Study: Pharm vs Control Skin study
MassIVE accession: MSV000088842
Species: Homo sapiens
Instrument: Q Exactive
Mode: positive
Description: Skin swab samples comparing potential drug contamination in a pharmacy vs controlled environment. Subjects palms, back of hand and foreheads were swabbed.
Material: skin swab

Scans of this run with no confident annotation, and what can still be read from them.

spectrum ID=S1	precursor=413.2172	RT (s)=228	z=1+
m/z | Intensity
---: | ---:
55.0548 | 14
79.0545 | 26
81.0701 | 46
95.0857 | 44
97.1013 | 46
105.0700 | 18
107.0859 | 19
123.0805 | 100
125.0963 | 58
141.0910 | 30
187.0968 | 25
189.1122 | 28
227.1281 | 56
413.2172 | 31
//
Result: Ion formula probably C21H33O8+. Another ion of the same compound would help confirm this.
Fragment ions: m/z 55.0548 C4H7+; m/z 79.0545 C6H7+; m/z 81.0701 C6H9+; m/z 95.0857 C7H11+; m/z 97.1013 C7H13+; m/z 105.0700 C8H9+; m/z 107.0859 C8H11+; m/z 125.0963 C8H13O+; m/z 141.0910 C8H13O2+; m/z 187.0968 C9H15O4+; m/z 189.1122 C9H17O4+; m/z 227.1281 C12H19O4+; m/z 413.2172 C21H33O8+ (precursor)

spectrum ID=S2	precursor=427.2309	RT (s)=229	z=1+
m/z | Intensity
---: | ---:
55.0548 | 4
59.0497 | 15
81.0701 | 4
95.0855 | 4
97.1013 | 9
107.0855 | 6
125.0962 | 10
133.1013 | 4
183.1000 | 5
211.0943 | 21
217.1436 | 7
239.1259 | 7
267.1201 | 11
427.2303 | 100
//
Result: Ion formula probably C20H36NaO8+.
Fragment ions: m/z 55.0548 C4H7+; m/z 59.0497 C3H7O+; m/z 81.0701 C6H9+; m/z 95.0855 C7H11+; m/z 97.1013 C7H13+; m/z 107.0855 C8H11+; m/z 125.0962 C8H13O+; m/z 133.1013 C10H13+; m/z 183.1000 C8H16NaO3+; m/z 211.0943 C9H16NaO4+; m/z 217.1436 C11H21O4+; m/z 239.1259 C11H20NaO4+; m/z 267.1201 C12H20NaO5+; m/z 427.2303 C20H36NaO8+ (precursor)

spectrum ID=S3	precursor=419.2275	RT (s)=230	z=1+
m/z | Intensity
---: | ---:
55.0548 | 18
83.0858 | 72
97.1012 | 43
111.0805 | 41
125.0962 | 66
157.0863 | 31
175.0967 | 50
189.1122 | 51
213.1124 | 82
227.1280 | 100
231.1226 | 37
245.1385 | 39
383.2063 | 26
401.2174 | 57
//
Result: Ion formula probably C20H35O9+.
Fragment ions: m/z 55.0548 C4H7+; m/z 83.0858 C6H11+; m/z 97.1012 C7H13+; m/z 111.0805 C7H11O+; m/z 125.0962 C8H13O+; m/z 157.0863 C8H13O3+; m/z 175.0967 C8H15O4+; m/z 189.1122 C9H17O4+; m/z 213.1124 C11H17O4+; m/z 227.1280 C12H19O4+; m/z 231.1226 C11H19O5+; m/z 245.1385 C12H21O5+; m/z 383.2063 C20H31O7+ loss of 2 H2O; m/z 401.2174 C20H33O8+ loss of H2O

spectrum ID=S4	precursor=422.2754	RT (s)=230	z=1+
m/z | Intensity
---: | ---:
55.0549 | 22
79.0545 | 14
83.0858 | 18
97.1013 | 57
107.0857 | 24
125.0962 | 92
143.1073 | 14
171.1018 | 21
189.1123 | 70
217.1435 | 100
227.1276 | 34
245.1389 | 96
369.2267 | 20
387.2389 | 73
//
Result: Ion formula probably C20H40NO8+.
Fragment ions: m/z 55.0549 C4H7+; m/z 79.0545 C6H7+; m/z 83.0858 C6H11+; m/z 97.1013 C7H13+; m/z 107.0857 C8H11+; m/z 125.0962 C8H13O+; m/z 143.1073 C8H15O2+; m/z 171.1018 C9H15O3+; m/z 189.1123 C9H17O4+; m/z 217.1435 C11H21O4+; m/z 227.1276 C12H19O4+; m/z 245.1389 C12H21O5+; m/z 369.2267 C20H33O6+ loss of 2 H2O + NH3; m/z 387.2389 C20H35O7+ loss of H2O + NH3

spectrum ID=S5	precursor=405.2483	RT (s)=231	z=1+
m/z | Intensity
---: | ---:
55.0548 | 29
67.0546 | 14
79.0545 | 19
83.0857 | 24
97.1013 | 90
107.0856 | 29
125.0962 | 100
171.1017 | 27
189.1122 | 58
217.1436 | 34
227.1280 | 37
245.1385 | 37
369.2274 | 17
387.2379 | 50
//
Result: Ion formula probably C20H37O8+.
Fragment ions: m/z 55.0548 C4H7+; m/z 67.0546 C5H7+; m/z 79.0545 C6H7+; m/z 83.0857 C6H11+; m/z 97.1013 C7H13+; m/z 107.0856 C8H11+; m/z 125.0962 C8H13O+; m/z 171.1017 C9H15O3+; m/z 189.1122 C9H17O4+; m/z 217.1436 C11H21O4+; m/z 227.1280 C12H19O4+; m/z 245.1385 C12H21O5+; m/z 369.2274 C20H33O6+ loss of 2 H2O; m/z 387.2379 C20H35O7+ loss of H2O

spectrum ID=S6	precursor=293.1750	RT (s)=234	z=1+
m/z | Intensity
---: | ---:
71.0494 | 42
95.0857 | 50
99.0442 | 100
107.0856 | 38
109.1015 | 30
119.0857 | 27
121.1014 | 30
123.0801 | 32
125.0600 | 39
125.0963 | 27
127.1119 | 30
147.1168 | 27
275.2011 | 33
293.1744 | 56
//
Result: The ion is C17H25O4+. A better scan would help confirm this.
Fragment ions: m/z 71.0494 C4H7O+; m/z 95.0857 C7H11+; m/z 99.0442 C5H7O2+; m/z 107.0856 C8H11+; m/z 109.1015 C8H13+; m/z 119.0857 C9H11+; m/z 121.1014 C9H13+; m/z 125.0600 C7H9O2+; m/z 125.0963 C8H13O+; m/z 127.1119 C8H15O+; m/z 147.1168 C11H15+; m/z 293.1744 C17H25O4+ (precursor)

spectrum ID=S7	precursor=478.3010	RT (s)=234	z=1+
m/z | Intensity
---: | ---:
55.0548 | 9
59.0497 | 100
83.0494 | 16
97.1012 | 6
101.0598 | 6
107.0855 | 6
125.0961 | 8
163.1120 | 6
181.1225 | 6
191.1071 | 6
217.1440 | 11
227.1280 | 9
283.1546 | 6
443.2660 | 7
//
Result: Likely formula C23H40O9 ([M+NH4]+, ion C23H44NO9+).
Fragment ions: m/z 55.0548 C4H7+; m/z 59.0497 C3H7O+; m/z 83.0494 C5H7O+; m/z 97.1012 C7H13+; m/z 101.0598 C5H9O2+; m/z 107.0855 C8H11+; m/z 125.0961 C8H13O+; m/z 163.1120 C11H15O+; m/z 181.1225 C11H17O2+; m/z 191.1071 C12H15O2+; m/z 217.1440 C11H21O4+; m/z 227.1280 C12H19O4+

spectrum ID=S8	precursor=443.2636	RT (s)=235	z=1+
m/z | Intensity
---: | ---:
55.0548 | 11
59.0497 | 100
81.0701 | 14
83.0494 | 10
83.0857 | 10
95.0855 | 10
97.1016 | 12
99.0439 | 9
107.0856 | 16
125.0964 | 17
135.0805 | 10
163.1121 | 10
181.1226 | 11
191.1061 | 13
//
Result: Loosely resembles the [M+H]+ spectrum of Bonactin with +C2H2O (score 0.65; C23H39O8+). Tentative formulas, best first: C23H39O8+ (87% of fragment height). Fragments with one fitting formula: 163.1121 C11H15O+, 135.0805 C9H11O+, 125.0964 C8H13O+, 107.0856 C8H11+, 99.0439 C5H7O2+, 97.1016 C7H13+, 95.0855 C7H11+, 83.0857 C6H11+, 83.0494 C5H7O+, 81.0701 C6H9+, 59.0497 C3H7O+.

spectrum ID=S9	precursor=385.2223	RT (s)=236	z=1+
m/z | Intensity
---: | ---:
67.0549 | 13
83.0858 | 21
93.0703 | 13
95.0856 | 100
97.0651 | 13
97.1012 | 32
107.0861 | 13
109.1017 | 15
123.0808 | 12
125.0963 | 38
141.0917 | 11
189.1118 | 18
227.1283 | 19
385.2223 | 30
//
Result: Likely formula C20H32O7 ([M+H]+, ion C20H33O7+). A better scan would help confirm this.
Fragment ions: m/z 67.0549 C5H7+; m/z 83.0858 C6H11+; m/z 93.0703 C7H9+; m/z 95.0856 C7H11+; m/z 97.0651 C6H9O+; m/z 97.1012 C7H13+; m/z 107.0861 C8H11+; m/z 109.1017 C8H13+; m/z 125.0963 C8H13O+; m/z 141.0917 C8H13O2+; m/z 189.1118 C9H17O4+; m/z 227.1283 C12H19O4+; m/z 385.2223 C20H33O7+ (precursor)

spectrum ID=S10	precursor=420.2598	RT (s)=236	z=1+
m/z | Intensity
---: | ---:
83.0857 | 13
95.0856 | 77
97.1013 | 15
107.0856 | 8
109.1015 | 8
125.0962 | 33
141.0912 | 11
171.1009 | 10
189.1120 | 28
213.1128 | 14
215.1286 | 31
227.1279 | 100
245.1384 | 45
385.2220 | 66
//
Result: Ion formula probably C20H38NO8+.
Fragment ions: m/z 83.0857 C6H11+; m/z 95.0856 C7H11+; m/z 97.1013 C7H13+; m/z 107.0856 C8H11+; m/z 109.1015 C8H13+; m/z 125.0962 C8H13O+; m/z 141.0912 C8H13O2+; m/z 171.1009 C9H15O3+; m/z 189.1120 C9H17O4+; m/z 213.1128 C11H17O4+; m/z 215.1286 C11H19O4+; m/z 227.1279 C12H19O4+; m/z 245.1384 C12H21O5+; m/z 385.2220 C20H33O7+ loss of H2O + NH3

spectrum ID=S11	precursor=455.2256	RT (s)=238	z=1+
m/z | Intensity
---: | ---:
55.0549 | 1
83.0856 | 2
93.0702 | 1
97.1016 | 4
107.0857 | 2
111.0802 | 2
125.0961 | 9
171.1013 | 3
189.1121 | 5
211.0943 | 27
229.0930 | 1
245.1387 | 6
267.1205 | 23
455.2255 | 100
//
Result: Ion formula probably C21H36NaO9+.
Fragment ions: m/z 55.0549 C4H7+; m/z 83.0856 C6H11+; m/z 93.0702 C7H9+; m/z 97.1016 C7H13+; m/z 107.0857 C8H11+; m/z 111.0802 C7H11O+; m/z 125.0961 C8H13O+; m/z 171.1013 C9H15O3+; m/z 189.1121 C9H17O4+; m/z 211.0943 C9H16NaO4+; m/z 229.0930 C7H17O8+; m/z 245.1387 C12H21O5+; m/z 267.1205 C12H20NaO5+; m/z 455.2255 C21H36NaO9+ (precursor)

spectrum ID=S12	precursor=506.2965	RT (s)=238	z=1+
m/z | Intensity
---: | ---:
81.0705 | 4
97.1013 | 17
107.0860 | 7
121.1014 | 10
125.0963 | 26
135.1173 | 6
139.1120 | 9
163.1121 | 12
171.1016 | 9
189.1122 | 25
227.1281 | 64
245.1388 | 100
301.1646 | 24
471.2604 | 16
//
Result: Ion formula probably C24H44NO10+.
Fragment ions: m/z 97.1013 C7H13+; m/z 107.0860 C8H11+; m/z 121.1014 C9H13+; m/z 125.0963 C8H13O+; m/z 135.1173 C10H15+; m/z 139.1120 C9H15O+; m/z 163.1121 C11H15O+; m/z 171.1016 C9H15O3+; m/z 189.1122 C9H17O4+; m/z 227.1281 C12H19O4+; m/z 245.1388 C12H21O5+; m/z 301.1646 C15H25O6+; m/z 471.2604 C24H39O9+ loss of H2O + NH3

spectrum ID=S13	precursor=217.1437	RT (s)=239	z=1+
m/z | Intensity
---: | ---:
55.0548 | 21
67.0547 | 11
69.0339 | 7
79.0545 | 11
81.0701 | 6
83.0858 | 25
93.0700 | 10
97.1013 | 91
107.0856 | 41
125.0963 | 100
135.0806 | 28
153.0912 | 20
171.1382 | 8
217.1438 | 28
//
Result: Tentatively azelaic acid monoethyl ester, CCOC(=O)CCCCCCCC(=O)O or a related isomer (C11H20O4, [M+H]+).
Ranked candidates for C11H20O4 [M+H]+: azelaic acid monoethyl ester, CCOC(=O)CCCCCCCC(=O)O: 0.47; Undecanedioic acid, O=C(O)CCCCCCCCCC(=O)O: 0.03; not listed: 0.50
Fragment ions: m/z 55.0548 C4H7+; m/z 67.0547 C5H7+; m/z 69.0339 C4H5O+; m/z 79.0545 C6H7+; m/z 81.0701 C6H9+; m/z 83.0858 C6H11+; m/z 93.0700 C7H9+; m/z 97.1013 C7H13+; m/z 107.0856 C8H11+; m/z 125.0963 C8H13O+ loss of C3H8O3; m/z 135.0806 C9H11O+ loss of C2H10O3; m/z 153.0912 C9H13O2+ loss of C2H8O2; m/z 171.1382 C10H19O2+ loss of CH2O2; m/z 217.1438 C11H21O4+ (precursor)

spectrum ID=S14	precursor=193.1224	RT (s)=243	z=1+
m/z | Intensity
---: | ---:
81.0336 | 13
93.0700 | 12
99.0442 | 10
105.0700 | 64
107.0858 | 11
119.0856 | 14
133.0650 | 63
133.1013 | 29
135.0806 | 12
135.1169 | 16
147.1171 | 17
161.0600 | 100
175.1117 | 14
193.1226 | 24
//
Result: The ion is C12H17O2+.
Fragment ions: m/z 81.0336 C5H5O+; m/z 93.0700 C7H9+; m/z 99.0442 C5H7O2+ loss of C7H10; m/z 105.0700 C8H9+ loss of C4H8O2; m/z 107.0858 C8H11+ loss of C4H6O2; m/z 119.0856 C9H11+ loss of C3H6O2; m/z 133.0650 C9H9O+ loss of C3H8O; m/z 133.1013 C10H13+ loss of C2H4O2; m/z 135.0806 C9H11O+ loss of C3H6O; m/z 135.1169 C10H15+ loss of C2H2O2; m/z 147.1171 C11H15+ loss of CH2O2; m/z 175.1117 C12H15O+ loss of H2O; m/z 193.1226 C12H17O2+ (precursor)

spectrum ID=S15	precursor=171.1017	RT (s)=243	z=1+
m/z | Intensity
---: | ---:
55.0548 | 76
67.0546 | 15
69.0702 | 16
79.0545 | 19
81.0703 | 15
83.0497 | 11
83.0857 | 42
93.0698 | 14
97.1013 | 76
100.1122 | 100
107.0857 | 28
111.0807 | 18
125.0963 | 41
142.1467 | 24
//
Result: Likely formula C9H14O3 ([M+H]+, ion C9H15O3+).
Fragment ions: m/z 55.0548 C4H7+; m/z 67.0546 C5H7+; m/z 69.0702 C5H9+; m/z 79.0545 C6H7+ loss of C3H8O3; m/z 81.0703 C6H9+ loss of C3H6O3; m/z 83.0497 C5H7O+ loss of C4H8O2; m/z 83.0857 C6H11+ loss of C3H4O3; m/z 93.0698 C7H9+ loss of C2H6O3; m/z 97.1013 C7H13+ loss of C2H2O3; m/z 107.0857 C8H11+ loss of CH2O2 + H2O; m/z 111.0807 C7H11O+ loss of C2H4O2; m/z 125.0963 C8H13O+ loss of CH2O2

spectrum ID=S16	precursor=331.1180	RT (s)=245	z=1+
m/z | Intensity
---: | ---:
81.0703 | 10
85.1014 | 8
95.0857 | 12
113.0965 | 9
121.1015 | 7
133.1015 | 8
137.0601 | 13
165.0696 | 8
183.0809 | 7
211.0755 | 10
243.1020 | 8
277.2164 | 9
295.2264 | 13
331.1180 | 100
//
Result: Likely formula C18H18O6 ([M+H]+, ion C18H19O6+).
Fragment ions: m/z 81.0703 C6H9+; m/z 85.1014 C6H13+; m/z 95.0857 C7H11+; m/z 113.0965 C7H13O+; m/z 121.1015 C9H13+; m/z 133.1015 C10H13+; m/z 137.0601 C8H9O2+; m/z 165.0696 C13H9+; m/z 183.0809 C13H11O+; m/z 211.0755 C14H11O2+; m/z 243.1020 C15H15O3+ loss of C3H4O3; m/z 331.1180 C18H19O6+ (precursor)

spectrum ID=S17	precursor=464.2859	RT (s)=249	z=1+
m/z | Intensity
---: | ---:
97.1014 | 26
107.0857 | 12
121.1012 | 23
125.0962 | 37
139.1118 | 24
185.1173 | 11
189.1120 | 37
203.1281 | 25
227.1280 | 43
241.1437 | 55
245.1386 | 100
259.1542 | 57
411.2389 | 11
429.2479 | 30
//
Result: Ion formula probably C22H42NO9+.
Fragment ions: m/z 97.1014 C7H13+; m/z 107.0857 C8H11+; m/z 121.1012 C9H13+; m/z 125.0962 C8H13O+; m/z 139.1118 C9H15O+; m/z 185.1173 C10H17O3+; m/z 189.1120 C9H17O4+; m/z 203.1281 C10H19O4+; m/z 227.1280 C12H19O4+; m/z 241.1437 C13H21O4+; m/z 245.1386 C12H21O5+; m/z 259.1542 C13H23O5+; m/z 411.2389 C22H35O7+ loss of 2 H2O + NH3; m/z 429.2479 C22H37O8+ loss of H2O + NH3

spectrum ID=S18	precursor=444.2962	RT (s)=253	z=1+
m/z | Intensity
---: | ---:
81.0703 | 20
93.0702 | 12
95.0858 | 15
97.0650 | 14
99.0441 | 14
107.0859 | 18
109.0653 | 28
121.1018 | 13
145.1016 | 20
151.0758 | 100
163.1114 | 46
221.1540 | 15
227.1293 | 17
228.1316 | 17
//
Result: Ion formula probably C23H42NO7+. A better scan would help confirm this.
Fragment ions: m/z 81.0703 C6H9+; m/z 93.0702 C7H9+; m/z 95.0858 C7H11+; m/z 97.0650 C6H9O+; m/z 99.0441 C5H7O2+; m/z 107.0859 C8H11+; m/z 109.0653 C7H9O+; m/z 121.1018 C9H13+; m/z 145.1016 C11H13+; m/z 151.0758 C9H11O2+; m/z 163.1114 C11H15O+; m/z 221.1540 C14H21O2+

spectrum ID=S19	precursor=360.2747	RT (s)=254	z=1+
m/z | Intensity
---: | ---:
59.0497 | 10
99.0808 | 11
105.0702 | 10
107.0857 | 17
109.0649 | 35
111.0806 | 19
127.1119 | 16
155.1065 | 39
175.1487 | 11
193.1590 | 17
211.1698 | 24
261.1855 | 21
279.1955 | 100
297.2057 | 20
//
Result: Likely formula C19H34O5 ([M+NH4]+, ion C19H38NO5+). A better scan would help confirm this.
Fragment ions: m/z 59.0497 C3H7O+; m/z 99.0808 C6H11O+; m/z 105.0702 C8H9+; m/z 107.0857 C8H11+; m/z 109.0649 C7H9O+; m/z 111.0806 C7H11O+; m/z 127.1119 C8H15O+; m/z 155.1065 C9H15O2+; m/z 175.1487 C13H19+; m/z 193.1590 C13H21O+; m/z 211.1698 C13H23O2+; m/z 261.1855 C17H25O2+ loss of C2H13NO3; m/z 279.1955 C17H27O3+ loss of C2H11NO2; m/z 297.2057 C17H29O4+ loss of C2H9NO

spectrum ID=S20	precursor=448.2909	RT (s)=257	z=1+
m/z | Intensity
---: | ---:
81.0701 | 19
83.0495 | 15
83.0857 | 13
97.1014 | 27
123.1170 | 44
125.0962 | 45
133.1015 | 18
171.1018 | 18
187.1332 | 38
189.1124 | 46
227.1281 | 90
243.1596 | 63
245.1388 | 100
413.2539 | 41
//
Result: Ion formula probably C22H42NO8+.
Fragment ions: m/z 81.0701 C6H9+; m/z 83.0495 C5H7O+; m/z 83.0857 C6H11+; m/z 97.1014 C7H13+; m/z 123.1170 C9H15+; m/z 125.0962 C8H13O+; m/z 133.1015 C10H13+; m/z 171.1018 C9H15O3+; m/z 187.1332 C10H19O3+; m/z 189.1124 C9H17O4+; m/z 227.1281 C12H19O4+; m/z 243.1596 C13H23O4+; m/z 245.1388 C12H21O5+; m/z 413.2539 C22H37O7+ loss of H2O + NH3

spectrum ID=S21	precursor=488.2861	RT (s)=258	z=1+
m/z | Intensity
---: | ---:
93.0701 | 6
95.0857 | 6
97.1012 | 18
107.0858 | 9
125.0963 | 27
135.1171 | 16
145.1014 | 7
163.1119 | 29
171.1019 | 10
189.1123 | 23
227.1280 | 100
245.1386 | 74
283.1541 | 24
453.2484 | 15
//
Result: Ion formula probably C24H42NO9+. Another ion of the same compound would help confirm this.
Fragment ions: m/z 93.0701 C7H9+; m/z 95.0857 C7H11+; m/z 97.1012 C7H13+; m/z 107.0858 C8H11+; m/z 125.0963 C8H13O+; m/z 135.1171 C10H15+; m/z 145.1014 C11H13+; m/z 163.1119 C11H15O+; m/z 171.1019 C9H15O3+; m/z 189.1123 C9H17O4+; m/z 227.1280 C12H19O4+; m/z 245.1386 C12H21O5+; m/z 283.1541 C15H23O5+; m/z 453.2484 C24H37O8+ loss of H2O + NH3

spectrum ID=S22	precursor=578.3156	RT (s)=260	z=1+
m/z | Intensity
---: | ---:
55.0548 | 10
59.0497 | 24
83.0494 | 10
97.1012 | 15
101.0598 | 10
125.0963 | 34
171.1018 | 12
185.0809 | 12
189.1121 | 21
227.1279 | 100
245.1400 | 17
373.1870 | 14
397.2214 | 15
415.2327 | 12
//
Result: Ion formula probably C27H48NO12+.
Fragment ions: m/z 55.0548 C4H7+; m/z 59.0497 C3H7O+; m/z 83.0494 C5H7O+; m/z 97.1012 C7H13+; m/z 101.0598 C5H9O2+; m/z 125.0963 C8H13O+; m/z 171.1018 C9H15O3+; m/z 185.0809 C9H13O4+; m/z 189.1121 C9H17O4+; m/z 227.1279 C12H19O4+; m/z 373.1870 C18H29O8+; m/z 397.2214 C21H33O7+; m/z 415.2327 C21H35O8+

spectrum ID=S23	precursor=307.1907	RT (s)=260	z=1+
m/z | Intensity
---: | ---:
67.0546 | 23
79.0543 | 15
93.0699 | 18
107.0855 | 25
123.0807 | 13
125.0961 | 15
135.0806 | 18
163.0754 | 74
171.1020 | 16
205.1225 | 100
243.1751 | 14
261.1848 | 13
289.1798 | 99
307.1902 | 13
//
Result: Tentatively the lipid FA 18:5;O2 (C18H26O4, [M+H]+).
Fragment ions: m/z 67.0546 C5H7+; m/z 79.0543 C6H7+; m/z 93.0699 C7H9+; m/z 107.0855 C8H11+; m/z 125.0961 C8H13O+; m/z 135.0806 C9H11O+; m/z 163.0754 C10H11O2+; m/z 171.1020 C9H15O3+; m/z 205.1225 C13H17O2+; m/z 243.1751 C17H23O+ loss of CH2O2 + H2O; m/z 261.1848 C17H25O2+ loss of CH2O2; m/z 289.1798 C18H25O3+ loss of H2O; m/z 307.1902 C18H27O4+ (precursor)

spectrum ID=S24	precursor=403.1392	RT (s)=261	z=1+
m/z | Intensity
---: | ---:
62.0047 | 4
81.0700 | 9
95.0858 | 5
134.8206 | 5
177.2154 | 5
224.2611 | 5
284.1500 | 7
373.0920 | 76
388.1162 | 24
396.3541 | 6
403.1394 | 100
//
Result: Tentatively Hexamethylquercetagetin, COc1ccc(-c2oc3cc(OC)c(OC)c(OC)c3c(=O)c2OC)cc1OC (C21H22O8, [M+H]+). Class: Flavonoids.
Ranked candidates for C21H22O8 [M+H]+: Hexamethylquercetagetin, COc1ccc(-c2oc3cc(OC)c(OC)c(OC)c3c(=O)c2OC)cc1OC: 0.52; not listed: 0.48
Fragment ions: m/z 81.0700 C6H9+; m/z 95.0858 C7H11+; m/z 373.0920 C19H17O8+ loss of C2H6; m/z 388.1162 C20H20O8+•; m/z 403.1394 C21H23O8+ (precursor)

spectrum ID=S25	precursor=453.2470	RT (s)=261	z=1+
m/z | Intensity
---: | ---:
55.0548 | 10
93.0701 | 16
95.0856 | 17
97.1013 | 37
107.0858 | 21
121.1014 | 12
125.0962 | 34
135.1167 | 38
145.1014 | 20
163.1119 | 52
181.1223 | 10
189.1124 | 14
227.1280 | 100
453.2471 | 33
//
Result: Ion formula probably C24H37O8+. Another ion of the same compound would help confirm this.
Fragment ions: m/z 55.0548 C4H7+; m/z 93.0701 C7H9+; m/z 95.0856 C7H11+; m/z 97.1013 C7H13+; m/z 107.0858 C8H11+; m/z 121.1014 C9H13+; m/z 125.0962 C8H13O+; m/z 135.1167 C10H15+; m/z 145.1014 C11H13+; m/z 163.1119 C11H15O+; m/z 181.1223 C11H17O2+; m/z 189.1124 C9H17O4+; m/z 227.1280 C12H19O4+; m/z 453.2471 C24H37O8+ (precursor)

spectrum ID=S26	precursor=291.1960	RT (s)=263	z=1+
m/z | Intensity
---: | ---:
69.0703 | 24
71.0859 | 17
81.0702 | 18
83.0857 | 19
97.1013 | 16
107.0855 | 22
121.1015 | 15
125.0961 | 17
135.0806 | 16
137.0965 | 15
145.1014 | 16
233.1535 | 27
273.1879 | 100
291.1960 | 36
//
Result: Ion formula probably C18H27O3+.
Fragment ions: m/z 69.0703 C5H9+; m/z 71.0859 C5H11+; m/z 81.0702 C6H9+; m/z 83.0857 C6H11+; m/z 97.1013 C7H13+; m/z 107.0855 C8H11+; m/z 121.1015 C9H13+; m/z 125.0961 C8H13O+; m/z 135.0806 C9H11O+; m/z 137.0965 C9H13O+; m/z 145.1014 C11H13+; m/z 233.1535 C15H21O2+ loss of C3H6O; m/z 291.1960 C18H27O3+ (precursor)

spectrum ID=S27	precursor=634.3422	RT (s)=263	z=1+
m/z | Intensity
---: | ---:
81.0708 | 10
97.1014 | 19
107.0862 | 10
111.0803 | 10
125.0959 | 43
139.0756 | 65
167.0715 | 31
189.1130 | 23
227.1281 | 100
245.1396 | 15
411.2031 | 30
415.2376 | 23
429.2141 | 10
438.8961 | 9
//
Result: Ion formula probably C30H52NO13+.
Fragment ions: m/z 81.0708 C6H9+; m/z 97.1014 C7H13+; m/z 107.0862 C8H11+; m/z 111.0803 C7H11O+; m/z 125.0959 C8H13O+; m/z 139.0756 C8H11O2+; m/z 189.1130 C9H17O4+; m/z 227.1281 C12H19O4+; m/z 245.1396 C12H21O5+; m/z 411.2031 C21H31O8+

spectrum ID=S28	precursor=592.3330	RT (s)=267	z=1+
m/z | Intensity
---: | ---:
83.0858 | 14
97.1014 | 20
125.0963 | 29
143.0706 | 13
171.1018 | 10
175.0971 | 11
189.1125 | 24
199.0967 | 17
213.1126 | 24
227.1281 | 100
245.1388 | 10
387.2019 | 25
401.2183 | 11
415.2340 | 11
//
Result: Ion formula probably C28H50NO12+.
Fragment ions: m/z 83.0858 C6H11+; m/z 97.1014 C7H13+; m/z 125.0963 C8H13O+; m/z 143.0706 C7H11O3+; m/z 171.1018 C9H15O3+; m/z 175.0971 C8H15O4+; m/z 189.1125 C9H17O4+; m/z 199.0967 C10H15O4+; m/z 213.1126 C11H17O4+; m/z 227.1281 C12H19O4+; m/z 245.1388 C12H21O5+; m/z 387.2019 C19H31O8+; m/z 401.2183 C20H33O8+; m/z 415.2340 C21H35O8+

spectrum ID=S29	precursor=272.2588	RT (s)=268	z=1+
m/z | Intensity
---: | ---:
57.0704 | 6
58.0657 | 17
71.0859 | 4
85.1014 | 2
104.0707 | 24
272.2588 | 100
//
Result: Likely 2-(Dodecyldimethylammonio)acetate, CCCCCCCCCCCC[N+](C)(C)CC(=O)[O-] or a close isomer (C16H33NO2, [M+H]+). Class: Carboxylic acids and derivatives.
Ranked candidates for C16H33NO2 [M+H]+: 2-(Dodecyldimethylammonio)acetate, CCCCCCCCCCCC[N+](C)(C)CC(=O)[O-]: 0.82; not listed: 0.18
Fragment ions: m/z 57.0704 C4H9+; m/z 58.0657 C3H8N+; m/z 71.0859 C5H11+; m/z 85.1014 C6H13+; m/z 104.0707 C4H10NO2+; m/z 272.2588 C16H34NO2+ (precursor)
